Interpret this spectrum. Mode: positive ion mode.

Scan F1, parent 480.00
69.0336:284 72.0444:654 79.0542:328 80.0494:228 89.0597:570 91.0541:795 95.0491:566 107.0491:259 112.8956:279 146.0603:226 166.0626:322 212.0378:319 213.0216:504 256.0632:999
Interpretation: By mass alone: 107.0491 C7H7O+, 95.0491 C6H7O+, 91.0541 C7H7+, 89.0597 C4H9O2+, 80.0494 C5H6N+, 79.0542 C6H7+, 72.0444 C3H6NO+, 69.0336 C4H5O+. Often a marker: 91.0541 (benzyl or tropylium), 89.0597 (polyethylene glycol unit); isomers are possible. Formula: undetermined. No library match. tR 155 s.

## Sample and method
Species named by the depositors: Water
Material: river water passive sampler extract
Method: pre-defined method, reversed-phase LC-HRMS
